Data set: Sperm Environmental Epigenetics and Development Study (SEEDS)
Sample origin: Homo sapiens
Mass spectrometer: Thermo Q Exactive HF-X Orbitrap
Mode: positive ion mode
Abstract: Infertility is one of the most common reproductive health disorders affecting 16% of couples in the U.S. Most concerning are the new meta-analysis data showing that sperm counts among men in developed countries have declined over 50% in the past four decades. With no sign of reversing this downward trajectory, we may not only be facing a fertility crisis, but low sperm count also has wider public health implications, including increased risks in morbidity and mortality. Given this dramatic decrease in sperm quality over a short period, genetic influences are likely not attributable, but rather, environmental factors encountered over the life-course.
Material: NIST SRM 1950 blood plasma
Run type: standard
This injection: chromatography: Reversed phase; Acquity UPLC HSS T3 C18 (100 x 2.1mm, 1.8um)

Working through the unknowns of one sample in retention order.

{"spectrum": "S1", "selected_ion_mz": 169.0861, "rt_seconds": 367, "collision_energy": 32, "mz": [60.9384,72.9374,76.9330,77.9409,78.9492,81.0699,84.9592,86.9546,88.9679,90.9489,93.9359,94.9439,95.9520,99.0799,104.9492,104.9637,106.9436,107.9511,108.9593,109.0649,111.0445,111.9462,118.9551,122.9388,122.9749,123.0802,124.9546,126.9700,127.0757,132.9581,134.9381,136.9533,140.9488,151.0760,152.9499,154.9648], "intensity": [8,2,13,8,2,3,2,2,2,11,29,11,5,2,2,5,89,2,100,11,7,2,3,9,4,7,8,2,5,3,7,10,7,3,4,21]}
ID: Tentative composition C9H13O3+. This scan alone may not settle the call. Some main peaks are unassigned, so the spectrum may be mixed. The spectrum may be mixed.

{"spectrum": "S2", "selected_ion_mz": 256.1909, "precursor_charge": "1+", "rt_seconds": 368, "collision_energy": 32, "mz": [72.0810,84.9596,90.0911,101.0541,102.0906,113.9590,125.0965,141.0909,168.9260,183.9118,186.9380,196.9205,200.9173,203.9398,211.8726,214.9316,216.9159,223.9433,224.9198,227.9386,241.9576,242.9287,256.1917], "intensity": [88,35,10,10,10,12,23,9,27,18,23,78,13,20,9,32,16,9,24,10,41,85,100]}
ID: By mass alone: 141.0909 C8H13O2+, 125.0965 C8H13O+, 90.0911 C4H12NO+, 72.0810 C4H10N+.

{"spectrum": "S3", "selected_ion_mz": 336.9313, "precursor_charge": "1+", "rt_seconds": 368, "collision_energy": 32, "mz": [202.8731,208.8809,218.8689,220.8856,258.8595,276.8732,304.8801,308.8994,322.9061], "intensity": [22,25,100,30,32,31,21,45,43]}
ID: Likely inorganic or metal-containing ion. Estimated probability 0.80.

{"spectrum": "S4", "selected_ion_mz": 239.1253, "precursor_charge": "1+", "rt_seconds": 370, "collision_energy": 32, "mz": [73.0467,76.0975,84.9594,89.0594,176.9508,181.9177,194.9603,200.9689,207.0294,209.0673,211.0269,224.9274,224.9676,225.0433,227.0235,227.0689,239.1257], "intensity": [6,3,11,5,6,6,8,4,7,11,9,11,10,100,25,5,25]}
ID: Likely siloxane background ion. Estimated probability 0.95. The spectrum may be mixed.

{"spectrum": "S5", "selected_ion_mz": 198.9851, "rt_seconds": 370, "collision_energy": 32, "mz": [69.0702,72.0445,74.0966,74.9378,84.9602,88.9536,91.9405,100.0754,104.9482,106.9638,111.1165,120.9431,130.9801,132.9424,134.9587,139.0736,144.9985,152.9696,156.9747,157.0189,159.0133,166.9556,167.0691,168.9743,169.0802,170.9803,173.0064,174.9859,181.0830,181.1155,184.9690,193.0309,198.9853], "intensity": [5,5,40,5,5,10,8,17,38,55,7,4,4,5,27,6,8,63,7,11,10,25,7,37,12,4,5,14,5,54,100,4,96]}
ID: Likely inorganic or metal-containing ion. Estimated probability 0.80. The spectrum may be mixed.

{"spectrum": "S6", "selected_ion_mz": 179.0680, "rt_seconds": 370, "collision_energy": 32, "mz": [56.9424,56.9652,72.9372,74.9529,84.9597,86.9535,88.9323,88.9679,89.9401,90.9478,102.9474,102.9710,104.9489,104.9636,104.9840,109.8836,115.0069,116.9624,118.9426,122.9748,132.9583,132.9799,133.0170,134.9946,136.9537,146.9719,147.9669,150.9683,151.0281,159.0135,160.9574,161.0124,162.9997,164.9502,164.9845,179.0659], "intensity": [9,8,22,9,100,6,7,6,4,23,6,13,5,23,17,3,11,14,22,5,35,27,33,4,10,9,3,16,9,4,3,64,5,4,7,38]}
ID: Tentative composition C8H12NaO3+. Another ion of the same compound would help confirm this. Some main peaks are unassigned, so the spectrum may be mixed. The spectrum may be mixed.

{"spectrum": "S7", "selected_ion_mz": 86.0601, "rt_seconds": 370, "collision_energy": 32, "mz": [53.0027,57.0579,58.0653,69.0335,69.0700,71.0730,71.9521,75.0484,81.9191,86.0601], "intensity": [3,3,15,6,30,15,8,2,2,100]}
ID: Ion C4H8NO+, likely [M+H]+ of C4H7NO; structure open. The spectrum may be mixed.

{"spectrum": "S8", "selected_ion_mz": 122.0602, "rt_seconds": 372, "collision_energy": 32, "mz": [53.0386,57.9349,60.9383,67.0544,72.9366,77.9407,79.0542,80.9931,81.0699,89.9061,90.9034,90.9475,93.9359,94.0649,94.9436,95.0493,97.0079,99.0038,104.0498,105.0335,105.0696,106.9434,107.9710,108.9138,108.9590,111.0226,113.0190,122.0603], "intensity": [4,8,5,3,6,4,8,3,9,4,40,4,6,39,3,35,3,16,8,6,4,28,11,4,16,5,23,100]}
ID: Ion C7H8NO+, likely [M+H]+ of C7H7NO; structure open. The spectrum may be mixed.
